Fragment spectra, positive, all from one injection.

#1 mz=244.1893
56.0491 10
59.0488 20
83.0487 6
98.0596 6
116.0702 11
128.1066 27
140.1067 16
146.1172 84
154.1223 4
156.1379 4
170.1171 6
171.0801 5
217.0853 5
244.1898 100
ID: [M+H]+ of C13H25NO3; best candidate, uncertain: CC(C)(O)CON1C(C)(C)CC(=O)CC1(C)C. Estimated probability 0.63. Elutes at 9.2 min.
Peaks: 56.0491 C3H6N+; 59.0488 C3H7O+; 83.0487 C5H7O+; 98.0596 C5H8NO+; 116.0702 C5H10NO2+; 128.1066 C7H14NO+; 140.1067 C8H14NO+; 146.1172 C7H16NO2+; 154.1223 C9H16NO+; 156.1379 C9H18NO+; 170.1171 C9H16NO2+; 244.1898 C13H26NO3+ precursor
Structure candidates for C13H25NO3 [M+H]+, most likely first: CC(C)(O)CON1C(C)(C)CC(=O)CC1(C)C, p=63%; CC(C)(O)CON1CCC(=O)C(C)(C)C1(C)C, p=7%; other, p=30%

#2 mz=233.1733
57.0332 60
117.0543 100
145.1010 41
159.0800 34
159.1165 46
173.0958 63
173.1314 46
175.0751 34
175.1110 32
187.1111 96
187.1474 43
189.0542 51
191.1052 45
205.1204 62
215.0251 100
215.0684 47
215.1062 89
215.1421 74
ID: Tentative composition C12H25O4+. This scan alone may not settle the call. Elutes at 9.1 min.

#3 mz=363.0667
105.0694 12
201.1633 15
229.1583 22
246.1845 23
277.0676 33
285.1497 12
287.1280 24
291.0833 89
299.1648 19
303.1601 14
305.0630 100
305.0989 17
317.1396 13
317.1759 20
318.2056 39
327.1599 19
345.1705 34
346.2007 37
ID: Composition C15H16NaO9+; not identified further. Another ion of the same compound would help confirm this. Elutes at 9.3 min.

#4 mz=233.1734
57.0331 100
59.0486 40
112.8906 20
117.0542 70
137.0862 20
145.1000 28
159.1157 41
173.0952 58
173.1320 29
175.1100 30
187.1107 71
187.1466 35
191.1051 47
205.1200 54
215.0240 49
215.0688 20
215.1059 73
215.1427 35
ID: Tentative composition C12H25O4+. Elutes at 9.1 min.

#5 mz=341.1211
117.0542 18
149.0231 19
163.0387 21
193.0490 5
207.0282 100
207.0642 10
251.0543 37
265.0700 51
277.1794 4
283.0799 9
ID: Likely formula C16H20O8 ([M+H]+, ion C16H21O8+). Estimated probability 0.80. Elutes at 9.3 min.
Peaks: 117.0542 C5H9O3+; 149.0231 C8H5O3+; 163.0387 C9H7O3+; 193.0490 C10H9O4+; 207.0282 C10H7O5+; 207.0642 C11H11O4+; 251.0543 C12H11O6+; 265.0700 C13H13O6+; 283.0799 C13H15O7+

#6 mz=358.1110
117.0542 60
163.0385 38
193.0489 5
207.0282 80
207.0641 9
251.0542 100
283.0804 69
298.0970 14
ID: Likely formula C15H16O9 ([M+NH4]+, ion C15H20NO9+). Class: Benzene and substituted derivatives. Estimated probability 0.90. Elutes at 9.2 min.
Peaks: 117.0542 C5H9O3+; 163.0385 C9H7O3+; 193.0489 C10H9O4+; 207.0282 C10H7O5+; 207.0641 C11H11O4+; 251.0542 C12H11O6+; 283.0804 C13H15O7+

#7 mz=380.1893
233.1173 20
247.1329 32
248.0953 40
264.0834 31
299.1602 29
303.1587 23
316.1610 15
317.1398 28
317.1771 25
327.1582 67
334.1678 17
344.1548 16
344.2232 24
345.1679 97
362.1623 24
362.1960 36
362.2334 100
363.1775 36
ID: Tentative composition C16H30NO9+. Another ion of the same compound would help confirm this. Elutes at 9.1 min.

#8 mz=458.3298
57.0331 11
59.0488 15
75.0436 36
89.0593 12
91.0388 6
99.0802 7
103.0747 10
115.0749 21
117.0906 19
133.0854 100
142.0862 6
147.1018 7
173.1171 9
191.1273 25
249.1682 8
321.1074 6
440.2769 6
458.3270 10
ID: Likely formula C21H44O9 ([M+NH4]+, ion C21H48NO9+). Estimated probability 0.89. Elutes at 9.1 min.
Peaks: 57.0331 C3H5O+; 59.0488 C3H7O+; 75.0436 C3H7O2+; 89.0593 C4H9O2+; 91.0388 C3H7O3+; 99.0802 C6H11O+; 103.0747 C5H11O2+; 115.0749 C6H11O2+; 117.0906 C6H13O2+; 133.0854 C6H13O3+; 147.1018 C7H15O3+; 173.1171 C9H17O3+; 191.1273 C9H19O4+; 249.1682 C12H25O5+; 458.3270 C21H48NO9+ precursor
Structure candidates for C21H44O9 [M+NH4]+, most likely first: CC(O)COC(C)COCC(COCC(C)OCC(C)O)OCC(C)OCC(C)O, p=18%; CC(CO)OCC(C)OCC(C)OCC(C)OCC(C)OCC(C)OCC(O)CO, p=11%; other, p=71%

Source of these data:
Source given for the study: environmental samples
MS platform: LTQ Orbitrap Elite
Material: bulk seawater dissolved organic matter
Extract: solid phase extraction, PPL 200 mg
Project: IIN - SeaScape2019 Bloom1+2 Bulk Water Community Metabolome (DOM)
